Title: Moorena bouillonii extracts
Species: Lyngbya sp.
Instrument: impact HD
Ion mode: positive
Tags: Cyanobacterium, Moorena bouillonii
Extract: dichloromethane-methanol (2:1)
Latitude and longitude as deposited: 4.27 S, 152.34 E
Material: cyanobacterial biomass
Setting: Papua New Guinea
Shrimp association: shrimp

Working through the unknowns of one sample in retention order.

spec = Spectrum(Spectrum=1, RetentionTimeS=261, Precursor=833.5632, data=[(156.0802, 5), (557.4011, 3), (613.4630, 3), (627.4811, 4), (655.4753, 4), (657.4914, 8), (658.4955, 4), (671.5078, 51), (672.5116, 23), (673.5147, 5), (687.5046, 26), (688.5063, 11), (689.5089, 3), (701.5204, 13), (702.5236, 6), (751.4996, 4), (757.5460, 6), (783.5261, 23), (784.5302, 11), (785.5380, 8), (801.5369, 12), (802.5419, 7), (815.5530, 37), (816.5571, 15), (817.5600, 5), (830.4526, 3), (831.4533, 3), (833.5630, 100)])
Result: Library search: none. No confident formula. Neutral losses: H2O to 815.5530, C5H8O4 to 701.5204, C6H10O4 to 687.5046, C6H10O5 to 671.5078. By mass alone: 156.0802 C11H10N+.

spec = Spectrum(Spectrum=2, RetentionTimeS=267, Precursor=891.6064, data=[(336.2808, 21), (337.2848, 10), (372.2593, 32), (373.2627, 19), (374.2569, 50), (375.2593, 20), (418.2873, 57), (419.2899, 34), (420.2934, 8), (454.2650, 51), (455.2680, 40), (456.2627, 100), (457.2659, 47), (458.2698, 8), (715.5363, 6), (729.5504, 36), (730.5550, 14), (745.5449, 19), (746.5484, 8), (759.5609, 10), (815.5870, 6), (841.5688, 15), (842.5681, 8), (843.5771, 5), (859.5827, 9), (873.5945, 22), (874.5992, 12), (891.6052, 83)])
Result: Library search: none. No confident formula. Neutral losses: H2O to 873.5945, C5H8O4 to 759.5609, C6H10O4 to 745.5449, C6H10O5 to 729.5504.

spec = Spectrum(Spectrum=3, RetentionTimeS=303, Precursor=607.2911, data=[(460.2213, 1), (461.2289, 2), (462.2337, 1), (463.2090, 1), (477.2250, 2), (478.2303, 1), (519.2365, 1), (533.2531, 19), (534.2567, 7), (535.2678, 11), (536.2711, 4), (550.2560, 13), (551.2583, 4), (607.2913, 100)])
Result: Ion formula probably C36H39N4O5+. Another ion of the same compound would help confirm this. Estimated probability 0.63.
Peak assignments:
- m/z 460.2213 C27H30N3O4+
- m/z 533.2531 C33H33N4O3+ (C3H6O2 lost)
- m/z 550.2560 C33H34N4O4+•
- m/z 607.2913 C36H39N4O5+ (precursor)

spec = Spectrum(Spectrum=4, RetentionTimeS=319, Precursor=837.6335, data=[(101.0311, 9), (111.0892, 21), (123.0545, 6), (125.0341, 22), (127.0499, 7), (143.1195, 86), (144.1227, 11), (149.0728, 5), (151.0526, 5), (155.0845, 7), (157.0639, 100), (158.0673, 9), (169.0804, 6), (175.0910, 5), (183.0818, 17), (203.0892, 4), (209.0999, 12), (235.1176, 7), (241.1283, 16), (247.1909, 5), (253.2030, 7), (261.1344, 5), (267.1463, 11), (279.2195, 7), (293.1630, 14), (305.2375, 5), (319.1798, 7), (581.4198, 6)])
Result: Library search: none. No confident formula. By mass alone: 127.0499 C5H7N2O2+, 125.0341 C5H5N2O2+.

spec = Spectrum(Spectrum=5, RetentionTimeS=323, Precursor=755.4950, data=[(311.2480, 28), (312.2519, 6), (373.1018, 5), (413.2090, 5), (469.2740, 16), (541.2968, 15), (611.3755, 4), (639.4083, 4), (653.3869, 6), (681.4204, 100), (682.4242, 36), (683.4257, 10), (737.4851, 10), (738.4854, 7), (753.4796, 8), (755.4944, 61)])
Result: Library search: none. No confident formula. Neutral losses: H2O to 737.4851.

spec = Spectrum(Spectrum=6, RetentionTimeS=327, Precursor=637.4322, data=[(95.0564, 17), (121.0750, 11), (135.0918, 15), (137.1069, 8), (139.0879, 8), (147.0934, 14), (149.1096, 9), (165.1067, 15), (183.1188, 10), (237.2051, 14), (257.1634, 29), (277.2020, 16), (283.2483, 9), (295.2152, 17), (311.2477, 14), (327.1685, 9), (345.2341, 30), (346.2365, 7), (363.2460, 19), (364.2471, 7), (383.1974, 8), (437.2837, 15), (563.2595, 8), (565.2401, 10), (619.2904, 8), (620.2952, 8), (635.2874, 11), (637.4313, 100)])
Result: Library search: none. No confident formula. By mass alone: 137.1069 C8H13N2+, 135.0918 C8H11N2+.

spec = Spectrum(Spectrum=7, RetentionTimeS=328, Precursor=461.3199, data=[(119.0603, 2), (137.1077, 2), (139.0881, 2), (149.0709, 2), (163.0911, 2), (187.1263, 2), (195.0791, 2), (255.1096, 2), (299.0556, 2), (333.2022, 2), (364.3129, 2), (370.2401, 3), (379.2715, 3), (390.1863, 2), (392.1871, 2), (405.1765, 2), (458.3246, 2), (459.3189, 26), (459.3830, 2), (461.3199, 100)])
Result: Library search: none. No confident formula. By mass alone: 137.1077 C8H13N2+, 119.0603 C7H7N2+.

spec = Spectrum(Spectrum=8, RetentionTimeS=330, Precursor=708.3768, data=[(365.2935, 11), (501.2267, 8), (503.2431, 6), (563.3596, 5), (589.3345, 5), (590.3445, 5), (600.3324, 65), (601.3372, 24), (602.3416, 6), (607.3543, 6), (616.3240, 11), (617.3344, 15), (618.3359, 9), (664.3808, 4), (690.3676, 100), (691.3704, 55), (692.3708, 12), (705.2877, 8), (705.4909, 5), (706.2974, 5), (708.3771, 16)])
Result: Ion formula probably C41H50N5O6+. Estimated probability 0.81.
Peak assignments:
- m/z 365.2935 C22H39NO3+•
- m/z 607.3543 C39H47N2O4+
- m/z 616.3240 C35H44N4O6+•
- m/z 617.3344 C35H45N4O6+ (C6H5N lost)
- m/z 690.3676 C41H48N5O5+ (H2O lost)
- m/z 691.3704 C41H49N5O5+•
- m/z 708.3771 C41H50N5O6+ (precursor)

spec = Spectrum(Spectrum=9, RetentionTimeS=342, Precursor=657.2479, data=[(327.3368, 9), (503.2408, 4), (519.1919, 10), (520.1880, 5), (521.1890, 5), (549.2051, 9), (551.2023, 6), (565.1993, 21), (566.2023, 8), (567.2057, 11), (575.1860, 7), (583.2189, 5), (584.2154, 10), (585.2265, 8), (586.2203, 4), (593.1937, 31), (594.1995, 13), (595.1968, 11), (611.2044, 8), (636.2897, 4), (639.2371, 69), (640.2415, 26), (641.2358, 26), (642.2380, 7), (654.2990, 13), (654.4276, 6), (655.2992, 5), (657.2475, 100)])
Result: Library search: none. No confident formula. Neutral losses: H2O to 639.2371, C2H6O to 611.2044.

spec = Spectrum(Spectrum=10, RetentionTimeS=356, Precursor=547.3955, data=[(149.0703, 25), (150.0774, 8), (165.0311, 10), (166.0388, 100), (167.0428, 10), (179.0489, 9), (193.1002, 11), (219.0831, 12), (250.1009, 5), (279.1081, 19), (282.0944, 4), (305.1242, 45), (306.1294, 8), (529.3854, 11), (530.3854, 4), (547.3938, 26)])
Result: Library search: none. No confident formula. Neutral losses: H2O to 529.3854. By mass alone: 150.0774 C6H8N5+.

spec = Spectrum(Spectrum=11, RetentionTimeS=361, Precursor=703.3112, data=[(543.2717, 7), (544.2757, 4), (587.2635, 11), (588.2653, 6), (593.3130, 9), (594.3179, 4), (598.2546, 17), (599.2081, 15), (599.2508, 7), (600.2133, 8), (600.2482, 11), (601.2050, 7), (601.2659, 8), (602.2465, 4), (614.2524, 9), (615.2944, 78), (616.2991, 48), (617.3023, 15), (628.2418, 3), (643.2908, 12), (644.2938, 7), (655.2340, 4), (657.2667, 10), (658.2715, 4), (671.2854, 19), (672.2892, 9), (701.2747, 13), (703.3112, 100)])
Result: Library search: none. No confident formula. Neutral losses: CH4O to 671.2854, C2H6O to 657.2667.

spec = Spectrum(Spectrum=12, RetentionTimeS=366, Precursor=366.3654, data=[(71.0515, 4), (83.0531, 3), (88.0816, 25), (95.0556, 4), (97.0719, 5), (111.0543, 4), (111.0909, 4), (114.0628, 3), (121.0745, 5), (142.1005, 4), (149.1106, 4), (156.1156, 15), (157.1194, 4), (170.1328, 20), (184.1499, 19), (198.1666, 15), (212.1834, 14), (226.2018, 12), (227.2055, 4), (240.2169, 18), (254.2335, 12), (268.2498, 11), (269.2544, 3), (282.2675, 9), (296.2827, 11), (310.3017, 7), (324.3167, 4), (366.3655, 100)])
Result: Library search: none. No confident formula. Neutral losses: C4H8 to 310.3017.

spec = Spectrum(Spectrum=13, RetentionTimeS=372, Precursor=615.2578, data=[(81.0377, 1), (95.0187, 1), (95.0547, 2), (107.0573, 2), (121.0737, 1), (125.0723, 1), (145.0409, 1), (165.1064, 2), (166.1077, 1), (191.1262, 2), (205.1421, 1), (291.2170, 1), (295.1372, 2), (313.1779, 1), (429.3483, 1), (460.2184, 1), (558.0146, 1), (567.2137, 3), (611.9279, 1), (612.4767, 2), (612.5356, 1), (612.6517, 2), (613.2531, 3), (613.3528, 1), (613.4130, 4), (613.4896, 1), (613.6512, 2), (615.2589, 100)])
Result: The ion is C35H36N4NaO5+. Another ion of the same compound would help confirm this.

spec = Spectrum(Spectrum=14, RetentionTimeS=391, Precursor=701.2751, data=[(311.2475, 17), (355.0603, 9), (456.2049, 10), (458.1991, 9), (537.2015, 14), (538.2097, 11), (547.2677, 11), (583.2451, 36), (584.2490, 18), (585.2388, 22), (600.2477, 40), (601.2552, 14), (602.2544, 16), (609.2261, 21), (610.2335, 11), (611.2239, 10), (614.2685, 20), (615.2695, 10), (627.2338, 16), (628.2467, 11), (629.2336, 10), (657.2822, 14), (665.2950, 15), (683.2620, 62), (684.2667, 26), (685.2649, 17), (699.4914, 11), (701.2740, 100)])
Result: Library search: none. Candidate ion formulas, none certain: C36H41ClF3N4O5+ (88% of fragment height). The first would be C36H40ClF3N4O5 as [M+H]+. If C36H41ClF3N4O5+: main product ions: 683.2620 C36H39ClF3N4O4+, 665.2950 C36H40F3N4O5+, 657.2822 C35H41ClF3N4O3+, 629.2336 C32H36ClF2N4O5+, 610.2335 C35H36ClF3NO3+, 585.2388 C34H37ClF3O3+, 311.2475 C21H31N2+. Neutral losses: H2O to 683.2620, CO2 to 657.2822.

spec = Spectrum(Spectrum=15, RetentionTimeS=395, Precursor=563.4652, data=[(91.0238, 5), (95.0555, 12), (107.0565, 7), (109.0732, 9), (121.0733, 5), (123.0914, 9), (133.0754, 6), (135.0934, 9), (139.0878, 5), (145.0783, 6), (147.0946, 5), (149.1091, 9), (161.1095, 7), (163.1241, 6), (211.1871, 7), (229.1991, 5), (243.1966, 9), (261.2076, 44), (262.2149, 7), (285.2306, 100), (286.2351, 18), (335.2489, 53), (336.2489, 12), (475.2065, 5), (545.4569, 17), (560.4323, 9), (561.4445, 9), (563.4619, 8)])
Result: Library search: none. No confident formula. By mass alone: 133.0754 C8H9N2+, 123.0914 C7H11N2+.

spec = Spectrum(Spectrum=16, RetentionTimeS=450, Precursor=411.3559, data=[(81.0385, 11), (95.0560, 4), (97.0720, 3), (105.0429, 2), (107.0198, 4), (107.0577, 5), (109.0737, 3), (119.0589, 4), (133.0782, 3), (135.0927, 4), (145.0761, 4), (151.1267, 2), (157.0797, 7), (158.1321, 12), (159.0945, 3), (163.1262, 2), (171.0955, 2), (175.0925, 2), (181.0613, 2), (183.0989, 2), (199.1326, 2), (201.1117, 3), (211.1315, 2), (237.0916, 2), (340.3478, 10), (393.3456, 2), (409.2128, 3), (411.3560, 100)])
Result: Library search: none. No confident formula. Neutral losses: H2O to 393.3456. By mass alone: 145.0761 C9H9N2+.
